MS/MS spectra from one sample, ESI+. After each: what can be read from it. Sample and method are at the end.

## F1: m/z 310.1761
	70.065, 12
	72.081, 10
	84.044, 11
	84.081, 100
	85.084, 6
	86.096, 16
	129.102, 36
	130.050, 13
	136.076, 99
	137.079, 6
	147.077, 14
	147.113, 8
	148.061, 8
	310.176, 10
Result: Tentatively H-Lys-Tyr-OH, NCCCCC(N)C(=O)NC(Cc1ccc(O)cc1)C(=O)O or a related isomer (C15H23N3O4, [M+H]+). Confidence 0.52. It comes off at 0.3 min.
Peak assignments: 70.065 C4H8N+; 72.081 C4H10N+; 84.044 C4H6NO+; 84.081 C5H10N+; 86.096 C5H12N+; 129.102 C6H13N2O+; 130.050 C5H8NO3+; 136.076 C8H10NO+; 147.077 C5H11N2O3+; 147.113 C6H15N2O2+; 148.061 C5H10NO4+; 310.176 precursor
Candidates for C15H23N3O4 [M+H]+, with the chance of each: H-Lys-Tyr-OH, NCCCCC(N)C(=O)NC(Cc1ccc(O)cc1)C(=O)O 39%; tyrosyllysine, NCCCCC(NC(=O)C(N)Cc1ccc(O)cc1)C(=O)O 16%; something else 45%

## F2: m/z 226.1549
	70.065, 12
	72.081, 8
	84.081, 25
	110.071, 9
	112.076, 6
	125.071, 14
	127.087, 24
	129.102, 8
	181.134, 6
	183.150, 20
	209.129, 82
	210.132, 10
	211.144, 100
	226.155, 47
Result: Composition C11H20N3O2+; not identified further. Confidence 0.93. It comes off at 0.4 min.
Peak assignments: 70.065 C4H8N+; 72.081 C4H10N+; 84.081 C5H10N+; 110.071 C5H8N3+; 112.076 C6H10NO+; 125.071 C6H9N2O+; 127.087 C6H11N2O+; 129.102 C6H13N2O+; 181.134 C10H17N2O+; 183.150 C10H19N2O+; 209.129 C11H17N2O2+; 226.155 precursor
Candidates for C11H19N3O2 [M+H]+, with the chance of each: NCCCCC1NC(=O)C2CCCN2C1=O 17%; something else 83%

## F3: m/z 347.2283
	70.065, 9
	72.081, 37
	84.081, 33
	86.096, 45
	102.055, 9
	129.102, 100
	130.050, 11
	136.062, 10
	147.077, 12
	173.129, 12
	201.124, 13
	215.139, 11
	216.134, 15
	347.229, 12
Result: Tentatively Lys-Ile-Ser, CCC(C)C(NC(=O)C(N)CCCCN)C(=O)NC(CO)C(=O)O or a related isomer (C15H30N4O5, [M+H]+). Confidence 0.51. It comes off at 0.4 min.
Peak assignments: 70.065 C4H8N+; 72.081 C4H10N+; 84.081 C5H10N+; 86.096 C5H12N+; 102.055 C4H8NO2+; 129.102 C6H13N2O+; 130.050 C5H8NO3+; 147.077 C5H11N2O3+; 173.129 C8H17N2O2+; 201.124 C9H17N2O3+; 215.139 C10H19N2O3+; 216.134 C9H18N3O3+; 347.229 precursor

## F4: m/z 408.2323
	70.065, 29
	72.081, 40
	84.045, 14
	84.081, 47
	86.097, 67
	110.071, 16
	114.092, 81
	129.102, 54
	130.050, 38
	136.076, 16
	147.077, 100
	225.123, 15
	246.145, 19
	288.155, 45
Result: Best ion formula, uncertain: C17H34N3O8+. This scan alone may not settle the call. Confidence 0.66. It comes off at 0.4 min.
Peak assignments: 70.065 C4H8N+; 72.081 C4H10N+; 84.045 C4H6NO+; 84.081 C5H10N+; 86.097 C5H12N+; 110.071 C5H8N3+; 114.092 C6H12NO+; 129.102 C6H13N2O+; 130.050 C5H8NO3+; 136.076 C8H10NO+; 147.077 C5H11N2O3+; 246.145 C10H20N3O4+; 288.155 C12H22N3O5+

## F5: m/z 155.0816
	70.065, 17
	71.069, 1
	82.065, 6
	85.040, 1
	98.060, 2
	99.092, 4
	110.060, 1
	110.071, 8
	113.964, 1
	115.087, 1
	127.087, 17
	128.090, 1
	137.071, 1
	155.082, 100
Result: [M+H]+ of C7H10N2O2; probably Cyclo-prolylglycine, O=C1NCC(=O)N2CCCC12 or a near isomer. Confidence 0.86. It comes off at 0.4 min.
Peak assignments: 70.065 C4H8N+; 82.065 C5H8N+; 85.040 C3H5N2O+; 98.060 C5H8NO+; 99.092 C5H11N2+; 110.060 C6H8NO+; 127.087 C6H11N2O+; 137.071 C7H9N2O+; 155.082 precursor
Candidates for C7H10N2O2 [M+H]+, with the chance of each: Cyclo-prolylglycine, O=C1NCC(=O)N2CCCC12 86%; something else 14%

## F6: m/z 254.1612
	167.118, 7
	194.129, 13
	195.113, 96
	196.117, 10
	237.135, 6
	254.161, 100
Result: Tentatively Verpacamide A, NC(N)=NCCCC1NC(=O)C2CCCN2C1=O or a related isomer (C11H19N5O2, [M+H]+). Confidence 0.60. It comes off at 0.4 min.
Peak assignments: 167.118 C9H15N2O+; 194.129 C10H16N3O+; 195.113 C10H15N2O2+; 237.135 C11H17N4O2+; 254.161 precursor
Candidates for C11H19N5O2 [M+H]+, with the chance of each: Verpacamide A, NC(N)=NCCCC1NC(=O)C2CCCN2C1=O 60%; something else 40%

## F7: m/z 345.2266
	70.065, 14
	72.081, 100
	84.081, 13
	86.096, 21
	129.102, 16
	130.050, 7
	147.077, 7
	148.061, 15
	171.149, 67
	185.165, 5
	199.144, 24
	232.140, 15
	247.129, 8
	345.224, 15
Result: Fragments with one fitting formula: 171.149 C9H19N2O+, 130.050 C5H8NO3+, 129.102 C6H13N2O+, 86.096 C5H12N+, 84.081 C5H10N+, 72.081 C4H10N+, 70.065 C4H8N+. It comes off at 0.4 min.

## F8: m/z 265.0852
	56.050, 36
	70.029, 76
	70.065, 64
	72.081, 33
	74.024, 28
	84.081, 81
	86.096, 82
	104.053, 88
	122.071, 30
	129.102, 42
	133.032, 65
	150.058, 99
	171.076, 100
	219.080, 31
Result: [M+H]+ of C9H16N2O5S, probably CSCCC(NC(=O)CC(N)C(=O)O)C(=O)O. Confidence 0.76. It comes off at 0.4 min.
Peak assignments: 56.050 C3H6N+; 70.029 C3H4NO+; 70.065 C4H8N+; 72.081 C4H10N+; 74.024 C2H4NO2+; 84.081 C5H10N+; 86.096 C5H12N+; 104.053 C4H10NS+; 129.102 C6H13N2O+; 133.032 C5H9O2S+ from *C(CCSC)C(=O)O; 150.058 C5H12NO2S+ from *NC(CCSC)C(=O)O; 171.076 C7H11N2O3+; 219.080 C8H15N2O3S+
Candidates for C9H16N2O5S [M+H]+, with the chance of each: CSCCC(NC(=O)CC(N)C(=O)O)C(=O)O 76%; something else 24%

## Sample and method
Source: Prevotella stercorea
MS platform: Q Exactive
Study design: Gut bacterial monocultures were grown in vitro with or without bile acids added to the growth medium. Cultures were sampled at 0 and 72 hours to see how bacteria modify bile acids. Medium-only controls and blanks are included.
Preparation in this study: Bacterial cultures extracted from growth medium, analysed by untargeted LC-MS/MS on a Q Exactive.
Run details: strain: G000235885 | Leyella stercorea DSM 18206
Dataset: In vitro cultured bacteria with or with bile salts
Tags: Bile acids, Mono-culture
